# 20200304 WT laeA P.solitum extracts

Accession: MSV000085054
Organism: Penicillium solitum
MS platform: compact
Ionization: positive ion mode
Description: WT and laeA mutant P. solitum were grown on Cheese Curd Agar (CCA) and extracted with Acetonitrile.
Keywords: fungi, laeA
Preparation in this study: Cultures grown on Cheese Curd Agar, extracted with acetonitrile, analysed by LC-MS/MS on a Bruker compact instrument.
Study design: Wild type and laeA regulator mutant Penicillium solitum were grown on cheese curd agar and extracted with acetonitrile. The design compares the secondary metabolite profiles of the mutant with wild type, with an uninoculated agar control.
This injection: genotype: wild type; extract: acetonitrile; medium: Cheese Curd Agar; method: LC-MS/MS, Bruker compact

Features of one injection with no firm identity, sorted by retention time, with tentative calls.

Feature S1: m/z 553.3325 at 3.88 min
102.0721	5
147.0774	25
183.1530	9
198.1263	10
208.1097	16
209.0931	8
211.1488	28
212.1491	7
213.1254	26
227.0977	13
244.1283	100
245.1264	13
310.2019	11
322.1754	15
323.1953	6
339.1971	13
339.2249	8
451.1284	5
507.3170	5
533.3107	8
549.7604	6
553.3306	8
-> Ion C26H45N6O7+, likely [M+H]+ of C26H44N6O7; structure open. A better scan would help confirm this.
Assigned peaks: 147.0774: C5H11N2O3+ | 198.1263: C14H16N+ | 209.0931: C10H13N2O3+ | 211.1488: C16H19+ | 212.1491: C9H18N5O+ | 227.0977: C5H15N4O6+ | 244.1283: C10H18N3O4+ | 310.2019: C17H28NO4+ | 339.1971: C11H27N6O6+ | 553.3306: C26H45N6O7+ precursor
Structure candidates for C26H44N6O7 [M+H]+, most likely first: CC(C)CC(N)C(=O)N1CCCC1C(=O)NC(C(=O)N1CCCC1C(=O)NC(CCC(N)=O)C(=O)O)C(C)C, p=0.48 | CCC(C)C(N)C(=O)N1CCCC1C(=O)NC(C(=O)N1CCCC1C(=O)NC(CCC(N)=O)C(=O)O)C(C)C (in silico), p=0.06 | not listed, p=0.46

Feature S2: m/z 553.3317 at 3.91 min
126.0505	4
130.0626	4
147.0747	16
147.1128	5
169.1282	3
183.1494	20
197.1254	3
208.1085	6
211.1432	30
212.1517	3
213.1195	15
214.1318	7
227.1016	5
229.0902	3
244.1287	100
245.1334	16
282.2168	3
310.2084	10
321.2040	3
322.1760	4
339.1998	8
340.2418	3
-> [M+H]+ of C26H44N6O7; a weak lead is CC(C)CC(N)C(=O)N1CCCC1C(=O)NC(C(=O)N1CCCC1C(=O)NC(CCC(N)=O)C(=O)O)C(C)C or something close to it.
Assigned peaks: 147.1128: C6H15N2O2+ | 183.1494: C10H19N2O+ | 208.1085: C10H14N3O2+ | 211.1432: C11H19N2O2+ | 213.1195: C5H17N4O5+ | 244.1287: C10H18N3O4+ | 310.2084: C11H28N5O5+
Structure candidates for C26H44N6O7 [M+H]+, most likely first: CC(C)CC(N)C(=O)N1CCCC1C(=O)NC(C(=O)N1CCCC1C(=O)NC(CCC(N)=O)C(=O)O)C(C)C, p=0.50 | CCC(C)C(N)C(=O)N1CCCC1C(=O)NC(C(=O)N1CCCC1C(=O)NC(CCC(N)=O)C(=O)O)C(C)C (in silico), p=0.07 | not listed, p=0.43

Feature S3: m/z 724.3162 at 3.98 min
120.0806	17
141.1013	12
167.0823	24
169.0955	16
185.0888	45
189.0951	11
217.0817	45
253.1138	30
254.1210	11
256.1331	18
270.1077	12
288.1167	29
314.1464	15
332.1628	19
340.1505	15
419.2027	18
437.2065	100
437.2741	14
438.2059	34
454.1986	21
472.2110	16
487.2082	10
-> Ion C31H46N7O13+, likely [M+H]+ of C31H45N7O13; structure open. Class: Polypeptides.
Assigned peaks: 120.0806: C8H10N+ | 141.1013: C7H13N2O+ | 167.0823: C8H11N2O2+ | 253.1138: C7H17N4O6+
Structure candidates for C31H45N7O13 [M+H]+, most likely first: CC(NC(=O)C(CCC(=O)O)NC(=O)C(N)CO)C(=O)N1CCCC1C(=O)NC(CO)C(=O)NC(Cc1ccccc1)C(=O)NC(CO)C(=O)O (in silico), p=0.16 | CC(NC(=O)C(CO)NC(=O)C(N)CCC(=O)O)C(=O)N1CCCC1C(=O)NC(CO)C(=O)NC(Cc1ccccc1)C(=O)NC(CO)C(=O)O (in silico), p=0.04 | not listed, p=0.80

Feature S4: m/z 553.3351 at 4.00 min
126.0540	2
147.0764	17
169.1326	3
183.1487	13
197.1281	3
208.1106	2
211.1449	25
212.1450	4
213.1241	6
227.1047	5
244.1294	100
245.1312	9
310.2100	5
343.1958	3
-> [M+H]+ of C26H44N6O7; a weak lead is CC(C)CC(N)C(=O)N1CCCC1C(=O)NC(C(=O)N1CCCC1C(=O)NC(CCC(N)=O)C(=O)O)C(C)C or something close to it.
Assigned peaks: 147.0764: C5H11N2O3+ | 183.1487: C10H19N2O+ | 211.1449: C11H19N2O2+ | 213.1241: C10H17N2O3+ | 244.1294: C10H18N3O4+
Structure candidates for C26H44N6O7 [M+H]+, most likely first: CC(C)CC(N)C(=O)N1CCCC1C(=O)NC(C(=O)N1CCCC1C(=O)NC(CCC(N)=O)C(=O)O)C(C)C, p=0.54 | CCC(C)C(N)C(=O)N1CCCC1C(=O)NC(C(=O)N1CCCC1C(=O)NC(CCC(N)=O)C(=O)O)C(C)C (in silico), p=0.07 | not listed, p=0.39

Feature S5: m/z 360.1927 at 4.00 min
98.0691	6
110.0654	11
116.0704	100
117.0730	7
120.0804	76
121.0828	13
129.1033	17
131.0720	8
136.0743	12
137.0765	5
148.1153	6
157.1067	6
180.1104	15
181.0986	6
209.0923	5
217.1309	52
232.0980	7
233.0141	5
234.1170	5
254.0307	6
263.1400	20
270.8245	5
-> Tentative composition C19H26N3O4+.
Assigned peaks: 116.0704: C5H10NO2+ | 120.0804: C8H10N+ | 129.1033: C6H13N2O+ | 131.0720: C6H11O3+ | 136.0743: C8H10NO+ | 181.0986: C9H13N2O2+ | 209.0923: C10H13N2O3+ | 232.0980: C13H14NO3+ | 263.1400: C14H19N2O3+ loss of C5H7NO
Structure candidates for C19H25N3O4 [M+H]+, most likely first: Phe-Pro-Pro, NC(Cc1ccccc1)C(=O)N1CCCC1C(=O)N1CCCC1C(=O)O, p=0.30 | Pro-Phe-Pro, O=C(NC(Cc1ccccc1)C(=O)N1CCCC1C(=O)O)C1CCCN1, p=0.11 | not listed, p=0.59

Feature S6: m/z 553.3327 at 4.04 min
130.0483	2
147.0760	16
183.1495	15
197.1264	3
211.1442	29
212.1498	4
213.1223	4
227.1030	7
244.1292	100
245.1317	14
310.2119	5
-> [M+H]+ of C26H44N6O7; a weak lead is CC(C)CC(N)C(=O)N1CCCC1C(=O)NC(C(=O)N1CCCC1C(=O)NC(CCC(N)=O)C(=O)O)C(C)C or something close to it.
Assigned peaks: 147.0760: C5H11N2O3+ | 183.1495: C10H19N2O+ | 211.1442: C11H19N2O2+ | 244.1292: C10H18N3O4+
Structure candidates for C26H44N6O7 [M+H]+, most likely first: CC(C)CC(N)C(=O)N1CCCC1C(=O)NC(C(=O)N1CCCC1C(=O)NC(CCC(N)=O)C(=O)O)C(C)C, p=0.54 | CCC(C)C(N)C(=O)N1CCCC1C(=O)NC(C(=O)N1CCCC1C(=O)NC(CCC(N)=O)C(=O)O)C(C)C (in silico), p=0.07 | not listed, p=0.39

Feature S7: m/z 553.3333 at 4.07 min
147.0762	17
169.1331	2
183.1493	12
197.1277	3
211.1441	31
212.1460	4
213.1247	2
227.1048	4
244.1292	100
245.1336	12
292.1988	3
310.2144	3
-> [M+H]+ of C26H44N6O7; a weak lead is CC(C)CC(N)C(=O)N1CCCC1C(=O)NC(C(=O)N1CCCC1C(=O)NC(CCC(N)=O)C(=O)O)C(C)C or something close to it.
Assigned peaks: 147.0762: C5H11N2O3+ | 183.1493: C10H19N2O+ | 211.1441: C11H19N2O2+ | 244.1292: C10H18N3O4+
Structure candidates for C26H44N6O7 [M+H]+, most likely first: CC(C)CC(N)C(=O)N1CCCC1C(=O)NC(C(=O)N1CCCC1C(=O)NC(CCC(N)=O)C(=O)O)C(C)C, p=0.54 | CCC(C)C(N)C(=O)N1CCCC1C(=O)NC(C(=O)N1CCCC1C(=O)NC(CCC(N)=O)C(=O)O)C(C)C (in silico), p=0.07 | not listed, p=0.39

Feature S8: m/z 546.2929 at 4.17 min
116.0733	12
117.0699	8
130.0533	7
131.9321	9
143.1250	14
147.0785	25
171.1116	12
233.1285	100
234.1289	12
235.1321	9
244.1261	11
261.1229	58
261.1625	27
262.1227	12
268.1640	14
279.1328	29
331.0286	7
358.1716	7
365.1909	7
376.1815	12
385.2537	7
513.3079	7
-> [M+H]+ of C27H39N5O7; a weak lead is CC(N)C(=O)NC(C(=O)N1CCCC1C(=O)NC(Cc1ccc(O)cc1)C(=O)N1CCCC1C(=O)O)C(C)C or something close to it. Class: Polypeptides. A better scan would help confirm this.
Assigned peaks: 117.0699: C9H9+ | 233.1285: C13H17N2O2+ | 244.1261: C5H18N5O6+ | 261.1229: C14H17N2O3+ | 262.1227: C18H16NO+ | 358.1716: C14H24N5O6+ | 376.1815: C14H26N5O7+
Structure candidates for C27H39N5O7 [M+H]+, most likely first: CC(N)C(=O)NC(C(=O)N1CCCC1C(=O)NC(Cc1ccc(O)cc1)C(=O)N1CCCC1C(=O)O)C(C)C, p=0.58 | not listed, p=0.42

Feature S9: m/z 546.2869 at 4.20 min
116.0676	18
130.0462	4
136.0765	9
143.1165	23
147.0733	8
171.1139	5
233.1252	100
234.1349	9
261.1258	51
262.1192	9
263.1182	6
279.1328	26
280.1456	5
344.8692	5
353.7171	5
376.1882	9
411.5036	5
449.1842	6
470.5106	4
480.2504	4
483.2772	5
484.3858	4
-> [M+H]+ of C27H39N5O7; a weak lead is CC(N)C(=O)NC(C(=O)N1CCCC1C(=O)NC(Cc1ccc(O)cc1)C(=O)N1CCCC1C(=O)O)C(C)C or something close to it. Class: Polypeptides. A better scan would help confirm this.
Assigned peaks: 136.0765: C8H10NO+ | 171.1139: C8H15N2O2+ | 233.1252: C8H17N4O4+ | 262.1192: C13H16N3O3+ | 263.1182: C17H15N2O+ | 280.1456: C17H18N3O+
Structure candidates for C27H39N5O7 [M+H]+, most likely first: CC(N)C(=O)NC(C(=O)N1CCCC1C(=O)NC(Cc1ccc(O)cc1)C(=O)N1CCCC1C(=O)O)C(C)C, p=0.57 | not listed, p=0.43

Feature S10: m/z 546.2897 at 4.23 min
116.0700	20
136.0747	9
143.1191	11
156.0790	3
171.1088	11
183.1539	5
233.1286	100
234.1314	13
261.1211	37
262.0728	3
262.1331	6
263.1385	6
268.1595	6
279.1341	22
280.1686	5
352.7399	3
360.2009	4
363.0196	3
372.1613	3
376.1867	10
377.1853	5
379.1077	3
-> [M+H]+ of C27H39N5O7; a weak lead is CC(N)C(=O)NC(C(=O)N1CCCC1C(=O)NC(Cc1ccc(O)cc1)C(=O)N1CCCC1C(=O)O)C(C)C or something close to it. Class: Polypeptides.
Assigned peaks: 116.0700: C5H10NO2+ | 136.0747: C8H10NO+ | 143.1191: C7H15N2O+ | 233.1286: C13H17N2O2+ | 263.1385: C14H19N2O3+ | 268.1595: C8H22N5O5+ | 279.1341: C14H19N2O4+ | 377.1853: C18H25N4O5+
Structure candidates for C27H39N5O7 [M+H]+, most likely first: CC(N)C(=O)NC(C(=O)N1CCCC1C(=O)NC(Cc1ccc(O)cc1)C(=O)N1CCCC1C(=O)O)C(C)C, p=0.60 | not listed, p=0.40

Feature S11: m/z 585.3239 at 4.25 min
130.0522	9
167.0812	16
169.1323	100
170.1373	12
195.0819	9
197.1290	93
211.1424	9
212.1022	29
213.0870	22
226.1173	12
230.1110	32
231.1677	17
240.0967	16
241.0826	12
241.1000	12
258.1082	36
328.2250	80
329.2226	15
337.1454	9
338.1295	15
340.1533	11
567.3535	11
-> Ion C26H45N6O9+, likely [M+H]+ of C26H44N6O9; structure open. Class: Carboxylic acids and derivatives.
Assigned peaks: 167.0812: C8H11N2O2+ | 197.1290: C10H17N2O2+ | 212.1022: C9H14N3O3+ | 231.1677: C11H23N2O3+ | 258.1082: C10H16N3O5+ | 338.1295: C10H20N5O8+ | 340.1533: C15H22N3O6+
Structure candidates for C26H44N6O9 [M+H]+, most likely first: CC(C)CC(NC(=O)C(NC(=O)C1CCCN1C(=O)C(CCC(=O)O)NC(=O)C(N)CCC(N)=O)C(C)C)C(=O)O, p=0.33 | not listed, p=0.67

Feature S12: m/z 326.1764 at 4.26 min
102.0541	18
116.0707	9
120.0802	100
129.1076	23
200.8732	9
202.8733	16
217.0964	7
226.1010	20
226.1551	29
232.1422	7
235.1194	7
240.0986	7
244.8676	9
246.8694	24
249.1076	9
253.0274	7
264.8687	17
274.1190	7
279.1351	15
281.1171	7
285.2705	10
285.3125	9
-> Tentative composition C20H24NO3+. A better scan would help confirm this.
Assigned peaks: 102.0541: C4H8NO2+ | 116.0707: C5H10NO2+ | 120.0802: C8H10N+ | 279.1351: C19H19O2+ loss of CH5NO | 281.1171: C18H17O3+ loss of C2H7N

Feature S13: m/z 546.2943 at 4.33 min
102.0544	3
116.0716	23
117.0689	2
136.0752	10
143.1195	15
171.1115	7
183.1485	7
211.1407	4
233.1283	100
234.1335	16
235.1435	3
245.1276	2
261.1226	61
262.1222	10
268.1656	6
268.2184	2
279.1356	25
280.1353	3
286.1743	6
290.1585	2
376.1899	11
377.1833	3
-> [M+H]+ of C27H39N5O7; a weak lead is CC(N)C(=O)NC(C(=O)N1CCCC1C(=O)NC(Cc1ccc(O)cc1)C(=O)N1CCCC1C(=O)O)C(C)C or something close to it. Class: Polypeptides.
Assigned peaks: 116.0716: C5H10NO2+ | 136.0752: C8H10NO+ | 143.1195: C7H15N2O+ | 183.1485: C10H19N2O+ | 233.1283: C13H17N2O2+ | 261.1226: C14H17N2O3+ | 262.1222: C18H16NO+ | 268.1656: C13H22N3O3+
Structure candidates for C27H39N5O7 [M+H]+, most likely first: CC(N)C(=O)NC(C(=O)N1CCCC1C(=O)NC(Cc1ccc(O)cc1)C(=O)N1CCCC1C(=O)O)C(C)C, p=0.62 | not listed, p=0.38

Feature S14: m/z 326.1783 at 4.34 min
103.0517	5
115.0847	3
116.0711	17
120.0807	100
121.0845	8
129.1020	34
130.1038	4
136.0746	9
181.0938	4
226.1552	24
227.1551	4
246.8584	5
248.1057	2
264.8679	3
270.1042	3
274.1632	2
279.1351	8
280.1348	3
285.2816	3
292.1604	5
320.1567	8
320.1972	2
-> Probably FA 11:4 amide of phenylalanine, C20H23NO3, as [M+H]+.
Assigned peaks: 116.0711: C5H10NO2+ | 120.0807: C8H10N+ | 136.0746: C8H10NO+ | 279.1351: C19H19O2+ loss of CH5NO

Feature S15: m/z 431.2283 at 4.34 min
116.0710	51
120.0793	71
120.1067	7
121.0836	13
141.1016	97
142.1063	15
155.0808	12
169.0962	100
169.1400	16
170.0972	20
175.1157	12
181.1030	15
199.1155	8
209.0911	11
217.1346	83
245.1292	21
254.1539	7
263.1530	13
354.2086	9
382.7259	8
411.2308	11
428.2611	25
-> Tentative composition C22H31N4O5+.
Assigned peaks: 116.0710: C5H10NO2+ | 120.0793: C8H10N+ | 141.1016: C7H13N2O+ | 155.0808: C7H11N2O2+ | 169.0962: C8H13N2O2+ | 181.1030: C14H13+ | 209.0911: C10H13N2O3+ | 217.1346: C13H17N2O+ | 245.1292: C14H17N2O2+ | 254.1539: C17H20NO+

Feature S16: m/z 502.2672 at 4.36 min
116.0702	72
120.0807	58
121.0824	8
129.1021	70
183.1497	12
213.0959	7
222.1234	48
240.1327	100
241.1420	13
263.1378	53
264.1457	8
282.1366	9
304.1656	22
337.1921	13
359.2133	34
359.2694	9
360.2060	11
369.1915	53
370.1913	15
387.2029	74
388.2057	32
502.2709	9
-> Ion C25H36N5O6+, likely [M+H]+ of C25H35N5O6; structure open.
Assigned peaks: 116.0702: C5H10NO2+ | 120.0807: C8H10N+ | 129.1021: C6H13N2O+ | 183.1497: C10H19N2O+ | 222.1234: C11H16N3O2+ | 304.1656: C16H22N3O3+ | 337.1921: C21H25N2O2+ | 359.2133: C24H27N2O+ | 359.2694: C22H35N2O2+ | 369.1915: C20H25N4O3+ | 387.2029: C20H27N4O4+ | 502.2709: C25H36N5O6+ precursor
Structure candidates for C25H35N5O6 [M+H]+, most likely first: NCCCCC(NC(=O)C1CCC(=O)N1)C(=O)NC(Cc1ccccc1)C(=O)N1CCCC1C(=O)O (in silico), p=0.20 | not listed, p=0.80

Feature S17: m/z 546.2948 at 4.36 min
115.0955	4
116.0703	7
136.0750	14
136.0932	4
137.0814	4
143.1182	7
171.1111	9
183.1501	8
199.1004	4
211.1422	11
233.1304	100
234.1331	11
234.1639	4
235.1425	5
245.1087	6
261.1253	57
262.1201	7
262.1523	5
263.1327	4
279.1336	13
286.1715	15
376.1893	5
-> Ion C27H40N5O7+, likely [M+H]+ of C27H39N5O7; structure open.
Assigned peaks: 116.0703: C5H10NO2+ | 136.0750: C8H10NO+ | 143.1182: C7H15N2O+ | 183.1501: C10H19N2O+ | 279.1336: C14H19N2O4+ | 286.1715: C8H24N5O6+

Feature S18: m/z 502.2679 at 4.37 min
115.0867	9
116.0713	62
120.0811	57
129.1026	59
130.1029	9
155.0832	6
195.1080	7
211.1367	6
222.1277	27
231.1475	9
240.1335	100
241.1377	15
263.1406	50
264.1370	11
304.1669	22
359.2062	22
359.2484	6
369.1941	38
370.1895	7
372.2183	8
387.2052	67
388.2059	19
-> Ion C25H36N5O6+, likely [M+H]+ of C25H35N5O6; structure open.
Assigned peaks: 115.0867: C5H11N2O+ | 116.0713: C5H10NO2+ | 120.0811: C8H10N+ | 129.1026: C6H13N2O+ | 155.0832: C7H11N2O2+ | 195.1080: C5H15N4O4+ | 222.1277: C16H16N+ | 240.1335: C11H18N3O3+ | 359.2062: C19H27N4O3+ | 359.2484: C20H31N4O2+ | 369.1941: C20H25N4O3+ | 387.2052: C20H27N4O4+
Structure candidates for C25H35N5O6 [M+H]+, most likely first: NCCCCC(NC(=O)C1CCC(=O)N1)C(=O)NC(Cc1ccccc1)C(=O)N1CCCC1C(=O)O (in silico), p=0.20 | not listed, p=0.80

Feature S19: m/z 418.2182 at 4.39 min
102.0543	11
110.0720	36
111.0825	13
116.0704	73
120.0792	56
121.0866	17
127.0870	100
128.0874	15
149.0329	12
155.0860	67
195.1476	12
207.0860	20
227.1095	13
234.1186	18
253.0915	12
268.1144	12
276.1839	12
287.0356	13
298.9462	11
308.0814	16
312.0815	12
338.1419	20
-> Ion C21H29N4O5+, likely [M+H]+ of C21H28N4O5; structure open. The selected precursor is its M+1 isotope peak.

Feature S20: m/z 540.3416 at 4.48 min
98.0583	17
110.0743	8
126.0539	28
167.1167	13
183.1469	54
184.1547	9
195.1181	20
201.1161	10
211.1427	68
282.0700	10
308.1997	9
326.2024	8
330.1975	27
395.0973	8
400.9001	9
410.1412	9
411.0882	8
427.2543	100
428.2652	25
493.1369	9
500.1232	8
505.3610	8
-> Tentative composition C26H46N5O7+.
Assigned peaks: 126.0539: C6H8NO2+ | 184.1547: C8H18N5+ | 195.1181: C15H15+ | 282.0700: C11H12N3O6+ | 308.1997: C16H26N3O3+ | 326.2024: C11H28N5O6+ | 330.1975: C10H28N5O7+
Structure candidates for C26H45N5O7 [M+H]+, most likely first: CCC(C)C(N)C(=O)N1CCCC1C(=O)N1CCCC1C(=O)NC(C(=O)NC(C(=O)O)C(C)O)C(C)CC (in silico), p=0.11 | CCC(C)C(N)C(=O)N1CCCC1C(=O)N1CCCC1C(=O)NC(CC(C)C)C(=O)NC(C(=O)O)C(C)O, p=0.03 | not listed, p=0.86

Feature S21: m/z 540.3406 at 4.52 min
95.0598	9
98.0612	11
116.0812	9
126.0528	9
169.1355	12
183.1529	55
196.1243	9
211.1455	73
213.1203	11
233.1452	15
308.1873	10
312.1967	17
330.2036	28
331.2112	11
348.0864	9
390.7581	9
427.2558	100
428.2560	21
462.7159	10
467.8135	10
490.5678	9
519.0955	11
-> Tentative composition C26H46N5O7+.
Assigned peaks: 95.0598: C5H7N2+ | 98.0612: C5H8NO+ | 116.0812: C4H10N3O+ | 169.1355: C9H17N2O+ | 211.1455: C11H19N2O2+ | 213.1203: C5H17N4O5+ | 308.1873: C17H26NO4+ | 428.2560: C24H34N3O4+

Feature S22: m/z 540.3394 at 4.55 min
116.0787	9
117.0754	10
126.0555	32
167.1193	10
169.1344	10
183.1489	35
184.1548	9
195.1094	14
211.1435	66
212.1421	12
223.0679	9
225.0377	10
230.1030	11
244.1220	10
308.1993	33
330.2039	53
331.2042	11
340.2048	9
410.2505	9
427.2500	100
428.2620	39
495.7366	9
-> Tentative composition C26H46N5O7+.
Assigned peaks: 126.0555: C6H8NO2+ | 167.1193: C9H15N2O+ | 169.1344: C9H17N2O+ | 183.1489: C10H19N2O+ | 195.1094: C5H15N4O4+ | 211.1435: C11H19N2O2+ | 212.1421: C15H18N+ | 223.0679: C5H11N4O6+ | 225.0377: C10H9O6+ | 244.1220: C12H14N5O+ | 308.1993: C16H26N3O3+ | 340.2048: C13H30N3O7+
Structure candidates for C26H45N5O7 [M+H]+, most likely first: CCC(C)C(N)C(=O)N1CCCC1C(=O)N1CCCC1C(=O)NC(C(=O)NC(C(=O)O)C(C)O)C(C)CC (in silico), p=0.13 | CCC(C)C(N)C(=O)N1CCCC1C(=O)N1CCCC1C(=O)NC(CC(C)C)C(=O)NC(C(=O)O)C(C)O, p=0.03 | not listed, p=0.84
